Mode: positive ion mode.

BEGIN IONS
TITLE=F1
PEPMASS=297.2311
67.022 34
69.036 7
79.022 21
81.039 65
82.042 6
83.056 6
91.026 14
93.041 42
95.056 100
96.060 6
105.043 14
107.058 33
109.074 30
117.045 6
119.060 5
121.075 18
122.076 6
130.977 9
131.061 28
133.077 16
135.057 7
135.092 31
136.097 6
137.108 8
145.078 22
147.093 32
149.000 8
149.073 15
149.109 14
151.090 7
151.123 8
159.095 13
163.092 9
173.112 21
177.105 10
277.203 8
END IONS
Small ions: 151.123 C9H15N2+, 131.061 C8H7N2+, 117.045 C7H5N2+. No confident formula. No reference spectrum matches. Retention 4.4 min.

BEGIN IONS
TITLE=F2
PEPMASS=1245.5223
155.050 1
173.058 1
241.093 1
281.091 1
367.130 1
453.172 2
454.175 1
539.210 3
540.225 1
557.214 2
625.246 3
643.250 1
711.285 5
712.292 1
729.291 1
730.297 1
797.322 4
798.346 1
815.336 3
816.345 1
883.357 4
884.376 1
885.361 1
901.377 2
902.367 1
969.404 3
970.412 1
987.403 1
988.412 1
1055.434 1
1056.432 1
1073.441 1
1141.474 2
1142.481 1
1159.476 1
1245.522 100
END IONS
Likely formula C56H86O29 ([M+Na]+, ion C56H86NaO29+). (p = 0.87). Retention 5.2 min.
Ranked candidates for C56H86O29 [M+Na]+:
CC(O)CC(=O)OC(C)CC(=O)OC(C)CC(=O)OC(C)CC(=O)OC(C)CC(=O)OC(C)CC(=O)OC(C)CC(=O)OC(C)CC(=O)OC(C)CC(=O)OC(C)CC(=O)OC(C)CC(=O)OC(C)CC(=O)OC(C)CC(=O)OC(C)CC(=O)O (in silico) (0.21)
none of these (0.79)
Fragment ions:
155.050 C11H7O+
173.058 C9H10NaO2+
367.130 C23H20NaO3+
453.172 C20H30NaO10+
798.346 C40H55NaO15+•
884.376 C35H64O25+•
901.377 C35H65O26+
969.404 C39H69O27+
970.412 C39H70O27+•
987.403 C44H68NaO23+
1142.481 C54H78O26+•
1159.476 C52H80NaO27+ loss of C4H6O2
1245.522 C56H86NaO29+ precursor

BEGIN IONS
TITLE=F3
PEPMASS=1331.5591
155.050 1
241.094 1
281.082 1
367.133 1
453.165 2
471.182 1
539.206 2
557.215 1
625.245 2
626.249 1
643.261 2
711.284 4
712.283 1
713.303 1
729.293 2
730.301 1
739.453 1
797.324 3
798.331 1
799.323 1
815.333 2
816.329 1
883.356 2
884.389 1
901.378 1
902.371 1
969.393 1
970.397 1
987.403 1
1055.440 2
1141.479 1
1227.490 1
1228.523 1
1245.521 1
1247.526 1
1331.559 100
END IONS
Tentative composition C60H92NaO31+. Retention 5.3 min.

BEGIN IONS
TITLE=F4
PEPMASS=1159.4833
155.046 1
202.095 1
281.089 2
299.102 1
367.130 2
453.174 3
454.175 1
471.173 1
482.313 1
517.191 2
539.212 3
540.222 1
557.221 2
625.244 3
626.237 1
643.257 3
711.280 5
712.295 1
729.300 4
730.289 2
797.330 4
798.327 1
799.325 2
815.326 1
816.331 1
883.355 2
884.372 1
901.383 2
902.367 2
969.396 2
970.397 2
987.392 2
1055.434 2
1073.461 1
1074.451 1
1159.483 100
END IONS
Likely formula C52H80O27 ([M+Na]+, ion C52H80NaO27+). A better scan would help confirm this. (p = 0.75). Retention 5.1 min.
Ranked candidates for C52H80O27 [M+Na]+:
CC(O)CC(=O)OC(C)CC(=O)OC(C)CC(=O)OC(C)CC(=O)OC(C)CC(=O)OC(C)CC(=O)OC(C)CC(=O)OC(C)CC(=O)OC(C)CC(=O)OC(C)CC(=O)OC(C)CC(=O)OC(C)CC(=O)OC(C)CC(=O)O (in silico) (0.12)
none of these (0.88)
Fragment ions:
367.130 C23H20NaO3+
643.257 C28H44NaO15+
712.295 C34H48O16+•
729.300 C27H53O22+
797.330 C31H57O23+
798.327 C36H55NaO18+•
799.325 C34H55O21+
883.355 C40H60NaO20+
901.383 C44H62NaO18+
1159.483 C52H80NaO27+ precursor

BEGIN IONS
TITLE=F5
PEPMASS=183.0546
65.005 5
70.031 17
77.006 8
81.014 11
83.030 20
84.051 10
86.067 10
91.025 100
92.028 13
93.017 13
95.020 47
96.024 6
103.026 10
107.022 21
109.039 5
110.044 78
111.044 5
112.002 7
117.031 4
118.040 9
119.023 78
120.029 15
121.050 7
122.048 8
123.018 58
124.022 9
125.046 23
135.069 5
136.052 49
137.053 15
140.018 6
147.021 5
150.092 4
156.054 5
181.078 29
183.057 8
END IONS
No confident formula. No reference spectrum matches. Retention 0.3 min.

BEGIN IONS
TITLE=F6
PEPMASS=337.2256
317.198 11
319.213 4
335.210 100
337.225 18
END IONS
Ranked ion formulas (unconfirmed): C20H30N2NaO+ (79% of fragment height). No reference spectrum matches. Retention 4.3 min.

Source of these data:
Species: Bacillus sp.
Mass spectrometer: impact HD
Preparation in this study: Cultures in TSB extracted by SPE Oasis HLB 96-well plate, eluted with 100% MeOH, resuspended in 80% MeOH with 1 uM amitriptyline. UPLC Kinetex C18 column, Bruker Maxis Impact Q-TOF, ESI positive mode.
Setting: human skin isolate
Material: culture extract of skin isolate
Extract: SPE HLB, 100% MeOH elution
Medium: TSB
Study: Human Skin Microbiome Isolates
Tags: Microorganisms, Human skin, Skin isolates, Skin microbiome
